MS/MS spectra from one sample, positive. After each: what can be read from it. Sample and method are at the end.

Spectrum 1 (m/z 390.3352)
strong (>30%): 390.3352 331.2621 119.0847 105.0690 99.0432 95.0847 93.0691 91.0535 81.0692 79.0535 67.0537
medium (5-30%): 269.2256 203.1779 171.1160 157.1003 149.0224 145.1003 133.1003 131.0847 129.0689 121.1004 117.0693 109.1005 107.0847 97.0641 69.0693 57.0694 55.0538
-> Likely the lipid FA 20:4 ester of choline (C25H44NO2, [M]+). Observed at 12.5 min.
Fragment ions: 390.3352 precursor | 331.2621 C22H35O2+ (loss of C3H9N) | 203.1779 C15H23+ | 171.1160 C13H15+ | 157.1003 C12H13+ | 145.1003 C11H13+ | 133.1003 C10H13+ | 131.0847 C10H11+ | 129.0689 C10H9+ | 121.1004 C9H13+ | 119.0847 C9H11+ | 117.0693 C9H9+ | 109.1005 C8H13+ | 107.0847 C8H11+ | 105.0690 C8H9+ | 99.0432 C5H7O2+ | 97.0641 C6H9O+ | 95.0847 C7H11+ | 93.0691 C7H9+ | 91.0535 C7H7+ | 81.0692 C6H9+ | 79.0535 C6H7+ | 69.0693 C5H9+ | 67.0537 C5H7+ | 57.0694 C4H9+ | 55.0538 C4H7+

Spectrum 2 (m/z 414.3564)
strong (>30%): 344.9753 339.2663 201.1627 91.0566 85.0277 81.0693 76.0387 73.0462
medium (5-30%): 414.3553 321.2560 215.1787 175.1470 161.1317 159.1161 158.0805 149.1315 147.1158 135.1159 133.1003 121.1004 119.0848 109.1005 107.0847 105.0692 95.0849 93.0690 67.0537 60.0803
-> Low-mass fragments fit 161.1317 C12H17+, 159.1161 C12H15+, 158.0805 C7H12NO3+, 149.1315 C11H17+, 147.1158 C11H15+, 135.1159 C10H15+, 133.1003 C10H13+, 121.1004 C9H13+, 119.0848 C9H11+, 109.1005 C8H13+, 107.0847 C8H11+, 105.0692 C8H9+, 95.0849 C7H11+, 93.0690 C7H9+, 85.0277 C4H5O2+, 81.0693 C6H9+, 76.0387 C2H6NO2+, 67.0537 C5H7+, 60.0803 C3H10N+. Commonly read as 85.0277 (the acylcarnitine marker), though other structures fit. Observed at 12.5 min.

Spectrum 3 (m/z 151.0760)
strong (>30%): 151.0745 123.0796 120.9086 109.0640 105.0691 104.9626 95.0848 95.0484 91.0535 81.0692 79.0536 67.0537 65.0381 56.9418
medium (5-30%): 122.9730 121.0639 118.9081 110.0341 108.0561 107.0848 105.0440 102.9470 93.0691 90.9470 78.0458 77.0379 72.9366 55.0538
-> Precursor loses CO to 123.0796, CH2O to 121.0639, C2H2O to 109.0640, CO2 to 107.0848. Low-mass fragments fit 123.0796 C8H11O+, 121.0639 C8H9O+, 109.0640 C7H9O+, 107.0848 C8H11+, 105.0691 C8H9+, 95.0848 C7H11+, 95.0484 C6H7O+, 93.0691 C7H9+, 91.0535 C7H7+, 81.0692 C6H9+, 79.0536 C6H7+, 77.0379 C6H5+, 67.0537 C5H7+, 65.0381 C5H5+, 55.0538 C4H7+. Commonly read as 91.0535 (benzyl or tropylium), though other structures fit. Observed at 12.4 min.

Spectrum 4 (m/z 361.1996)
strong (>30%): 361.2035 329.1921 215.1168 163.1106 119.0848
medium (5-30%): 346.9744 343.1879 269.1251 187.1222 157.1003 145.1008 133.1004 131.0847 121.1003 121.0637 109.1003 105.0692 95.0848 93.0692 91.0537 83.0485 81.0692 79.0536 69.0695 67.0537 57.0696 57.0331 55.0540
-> Precursor loses H2O to 343.1879. Low-mass fragments fit 163.1106 C11H15O+, 157.1003 C12H13+, 133.1004 C10H13+, 131.0847 C10H11+, 121.1003 C9H13+, 121.0637 C8H9O+, 119.0848 C9H11+, 109.1003 C8H13+, 105.0692 C8H9+, 95.0848 C7H11+, 93.0692 C7H9+, 91.0537 C7H7+, 83.0485 C5H7O+, 81.0692 C6H9+, 79.0536 C6H7+, 69.0695 C5H9+, 67.0537 C5H7+, 57.0696 C4H9+, 57.0331 C3H5O+, 55.0540 C4H7+. Commonly read as 91.0537 (benzyl or tropylium), though other structures fit. Observed at 12.4 min.

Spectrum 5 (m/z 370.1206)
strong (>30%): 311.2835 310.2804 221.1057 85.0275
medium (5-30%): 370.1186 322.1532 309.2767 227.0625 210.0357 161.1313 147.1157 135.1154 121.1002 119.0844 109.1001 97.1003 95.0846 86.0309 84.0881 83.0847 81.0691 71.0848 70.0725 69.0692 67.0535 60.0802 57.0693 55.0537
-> Low-mass fragments fit 161.1313 C12H17+, 147.1157 C11H15+, 135.1154 C10H15+, 121.1002 C9H13+, 119.0844 C9H11+, 109.1001 C8H13+, 97.1003 C7H13+, 95.0846 C7H11+, 85.0275 C4H5O2+, 83.0847 C6H11+, 81.0691 C6H9+, 71.0848 C5H11+, 69.0692 C5H9+, 67.0535 C5H7+, 60.0802 C3H10N+, 57.0693 C4H9+, 55.0537 C4H7+. Commonly read as 85.0275 (the acylcarnitine marker), though other structures fit. Observed at 12.5 min.

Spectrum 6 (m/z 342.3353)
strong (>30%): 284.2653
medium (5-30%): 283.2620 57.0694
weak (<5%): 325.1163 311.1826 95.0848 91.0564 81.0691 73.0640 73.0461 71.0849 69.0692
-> Ion formula C21H44NO2+; adduct and structure open. Much of the strong signal is not assigned to this ion. Observed at 12.5 min.

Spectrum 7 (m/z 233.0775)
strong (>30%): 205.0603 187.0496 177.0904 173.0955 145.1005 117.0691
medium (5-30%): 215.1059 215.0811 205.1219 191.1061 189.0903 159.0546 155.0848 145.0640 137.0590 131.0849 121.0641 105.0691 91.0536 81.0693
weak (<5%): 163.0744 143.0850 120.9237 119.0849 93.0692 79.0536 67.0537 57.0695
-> Best ion formula, uncertain: C11H14NaO4+. Another ion of the same compound would help confirm this. Observed at 12.4 min.

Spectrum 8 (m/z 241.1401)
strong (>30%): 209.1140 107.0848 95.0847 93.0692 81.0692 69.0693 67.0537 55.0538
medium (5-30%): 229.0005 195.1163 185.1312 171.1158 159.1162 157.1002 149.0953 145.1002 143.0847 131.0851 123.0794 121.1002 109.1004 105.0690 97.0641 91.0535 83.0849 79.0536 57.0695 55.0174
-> Likely formula C11H22O4 ([M+Na]+, ion C11H22NaO4+). Observed at 12.5 min.
Fragment ions: 209.1140 C10H18NaO3+ (loss of CH4O) | 149.0953 C10H13O+ (loss of CH9NaO3) | 145.1002 C11H13+ (loss of H9NaO4) | 131.0851 C10H11+ | 123.0794 C8H11O+ | 121.1002 C9H13+ | 109.1004 C8H13+ | 107.0848 C8H11+ | 105.0690 C8H9+ | 97.0641 C6H9O+ | 95.0847 C7H11+ | 93.0692 C7H9+ | 91.0535 C7H7+ | 83.0849 C6H11+ | 81.0692 C6H9+ | 79.0536 C6H7+ | 69.0693 C5H9+ | 67.0537 C5H7+ | 57.0695 C4H9+ | 55.0538 C4H7+ | 55.0174 C3H3O+

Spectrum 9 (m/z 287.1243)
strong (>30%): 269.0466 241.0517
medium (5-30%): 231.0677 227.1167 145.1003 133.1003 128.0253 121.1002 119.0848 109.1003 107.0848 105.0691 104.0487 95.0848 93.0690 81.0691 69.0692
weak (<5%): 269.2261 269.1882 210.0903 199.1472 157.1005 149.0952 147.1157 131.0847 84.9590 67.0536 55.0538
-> Best ion formula, uncertain: C15H20NaO4+. This scan alone may not settle the call. Much of the strong signal is not assigned to this ion. Observed at 12.5 min.

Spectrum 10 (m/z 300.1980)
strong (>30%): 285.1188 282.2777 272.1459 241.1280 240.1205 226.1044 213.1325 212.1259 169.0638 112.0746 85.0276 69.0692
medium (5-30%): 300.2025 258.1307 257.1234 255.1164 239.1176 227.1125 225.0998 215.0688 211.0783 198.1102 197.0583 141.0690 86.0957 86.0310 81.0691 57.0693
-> Ion formula C16H30NO2S+; adduct and structure open. This scan alone may not settle the call. Observed at 12.4 min.

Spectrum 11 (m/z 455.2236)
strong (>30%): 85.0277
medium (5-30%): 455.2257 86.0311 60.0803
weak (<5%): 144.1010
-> Low-mass fragments fit 85.0277 C4H5O2+, 60.0803 C3H10N+. Commonly read as 85.0277 (the acylcarnitine marker), though other structures fit. Observed at 12.5 min.

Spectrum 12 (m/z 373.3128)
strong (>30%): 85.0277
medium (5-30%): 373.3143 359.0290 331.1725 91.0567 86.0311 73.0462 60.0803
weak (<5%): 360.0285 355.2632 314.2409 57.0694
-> Low-mass fragments fit 85.0277 C4H5O2+, 60.0803 C3H10N+. Commonly read as 85.0277 (the acylcarnitine marker), though other structures fit. Observed at 12.4 min.

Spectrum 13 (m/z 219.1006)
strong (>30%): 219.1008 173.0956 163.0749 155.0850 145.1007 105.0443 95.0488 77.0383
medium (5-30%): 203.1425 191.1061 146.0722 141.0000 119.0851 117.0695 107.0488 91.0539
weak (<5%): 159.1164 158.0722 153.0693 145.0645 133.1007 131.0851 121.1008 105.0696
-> Ion formula C13H15O3+; adduct and structure open. Observed at 12.4 min.
Fragment ions: 219.1008 precursor | 191.1061 C12H15O2+ (loss of CO) | 173.0956 C12H13O+ (loss of CH2O2) | 163.0749 C10H11O2+ (loss of C3H4O) | 155.0850 C12H11+ (loss of CH2O2 + H2O) | 145.1007 C11H13+ (loss of C2H2O3) | 145.0645 C10H9O+ (loss of C3H6O2) | 131.0851 C10H11+ (loss of C3H4O3) | 119.0851 C9H11+ | 117.0695 C9H9+ | 107.0488 C7H7O+ | 105.0696 C8H9+ | 95.0488 C6H7O+ | 91.0539 C7H7+ | 77.0383 C6H5+
Structure candidates, most likely first: Ibuprofen carboxy acid, CC(Cc1ccc(C(C)C(=O)O)cc1)C(=O)O as [M+H-H2O]+ 0.30 | CC(C=O)=Cc1ccc(C(C)C(=O)O)cc1 as [M+H]+ (in silico) 0.03 | not listed 0.67

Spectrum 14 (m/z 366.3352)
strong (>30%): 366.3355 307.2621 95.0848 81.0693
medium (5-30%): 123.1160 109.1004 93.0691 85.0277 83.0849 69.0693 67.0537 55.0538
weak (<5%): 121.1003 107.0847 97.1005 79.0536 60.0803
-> A weak lead: FA 18:2 ester of choline, C23H44NO2, [M]+. Observed at 12.5 min.
Fragment ions: 366.3355 precursor | 307.2621 C20H35O2+ (loss of C3H9N) | 123.1160 C9H15+ | 121.1003 C9H13+ | 109.1004 C8H13+ | 107.0847 C8H11+ | 95.0848 C7H11+ | 93.0691 C7H9+ | 85.0277 C4H5O2+ | 83.0849 C6H11+ | 81.0693 C6H9+ | 79.0536 C6H7+ | 69.0693 C5H9+ | 67.0537 C5H7+ | 55.0538 C4H7+

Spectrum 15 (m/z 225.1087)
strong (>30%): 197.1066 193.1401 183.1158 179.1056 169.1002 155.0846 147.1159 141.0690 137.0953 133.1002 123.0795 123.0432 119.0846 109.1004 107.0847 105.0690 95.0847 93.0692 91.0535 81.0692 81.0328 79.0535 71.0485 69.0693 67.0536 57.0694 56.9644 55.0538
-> Low-mass fragments fit 109.1004 C8H13+, 95.0847 C7H11+, 81.0692 C6H9+, 71.0485 C4H7O+, 69.0693 C5H9+, 67.0536 C5H7+, 57.0694 C4H9+, 55.0538 C4H7+. Observed at 12.5 min.

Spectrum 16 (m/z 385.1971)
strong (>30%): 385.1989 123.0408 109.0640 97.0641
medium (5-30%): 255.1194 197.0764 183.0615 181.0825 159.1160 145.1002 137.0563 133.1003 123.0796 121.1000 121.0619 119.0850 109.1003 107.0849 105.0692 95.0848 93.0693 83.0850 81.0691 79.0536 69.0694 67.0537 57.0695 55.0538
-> Low-mass fragments fit 159.1160 C12H15+, 145.1002 C11H13+, 133.1003 C10H13+, 123.0796 C8H11O+, 121.1000 C9H13+, 119.0850 C9H11+, 109.1003 C8H13+, 109.0640 C7H9O+, 107.0849 C8H11+, 105.0692 C8H9+, 97.0641 C6H9O+, 95.0848 C7H11+, 93.0693 C7H9+, 83.0850 C6H11+, 81.0691 C6H9+, 79.0536 C6H7+, 69.0694 C5H9+, 67.0537 C5H7+, 57.0695 C4H9+, 55.0538 C4H7+. Ranked ion formulas (unconfirmed): C21H30NaO5+ (score 0.11, explains 100%). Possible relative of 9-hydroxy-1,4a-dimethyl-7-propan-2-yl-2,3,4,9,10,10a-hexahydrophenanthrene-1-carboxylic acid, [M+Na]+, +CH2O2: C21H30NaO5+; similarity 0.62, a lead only. Observed at 12.5 min.

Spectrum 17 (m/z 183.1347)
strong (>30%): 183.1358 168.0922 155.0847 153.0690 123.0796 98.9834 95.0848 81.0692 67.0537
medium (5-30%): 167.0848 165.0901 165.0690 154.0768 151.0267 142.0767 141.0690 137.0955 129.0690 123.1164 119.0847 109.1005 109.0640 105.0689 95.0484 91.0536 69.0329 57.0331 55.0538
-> Low-mass fragments fit 137.0955 C9H13O+, 123.0796 C8H11O+, 109.1005 C8H13+, 109.0640 C7H9O+. Observed at 12.5 min.

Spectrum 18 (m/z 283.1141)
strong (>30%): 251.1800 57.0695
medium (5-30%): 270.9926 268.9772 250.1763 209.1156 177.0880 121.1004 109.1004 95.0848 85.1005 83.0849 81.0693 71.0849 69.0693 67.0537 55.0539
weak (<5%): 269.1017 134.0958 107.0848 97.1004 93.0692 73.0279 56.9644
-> Best ion formula, uncertain: C12H20NaO6+. This spectrum alone may not be enough to confirm it. Observed at 12.5 min.
Fragment ions: 209.1156 C12H17O3+ (loss of H3NaO3) | 177.0880 C9H14NaO2+ | 121.1004 C9H13+ | 109.1004 C8H13+ | 107.0848 C8H11+ | 97.1004 C7H13+ | 95.0848 C7H11+ | 85.1005 C6H13+ | 83.0849 C6H11+ | 81.0693 C6H9+ | 73.0279 C3H5O2+ | 71.0849 C5H11+ | 69.0693 C5H9+ | 67.0537 C5H7+ | 57.0695 C4H9+ | 55.0539 C4H7+

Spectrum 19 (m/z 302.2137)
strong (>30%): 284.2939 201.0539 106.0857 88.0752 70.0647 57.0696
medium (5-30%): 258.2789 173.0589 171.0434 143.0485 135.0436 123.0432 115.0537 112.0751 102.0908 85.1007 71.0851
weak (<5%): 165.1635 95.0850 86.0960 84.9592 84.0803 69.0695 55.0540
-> Low-mass fragments fit 112.0751 C6H10NO+, 106.0857 C4H12NO2+, 102.0908 C5H12NO+, 88.0752 C4H10NO+, 85.1007 C6H13+, 71.0851 C5H11+, 70.0647 C4H8N+, 57.0696 C4H9+. Commonly read as 70.0647 (proline immonium), though other structures fit. Observed at 12.4 min.

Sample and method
Organism: Homo sapiens
MS platform: Orbitrap Fusion Lumos
Sample: extract: cold ethanol protein precipitation; material: plasma (NIST SRM 1950); method: C18 HSS T3, positive mode
Title: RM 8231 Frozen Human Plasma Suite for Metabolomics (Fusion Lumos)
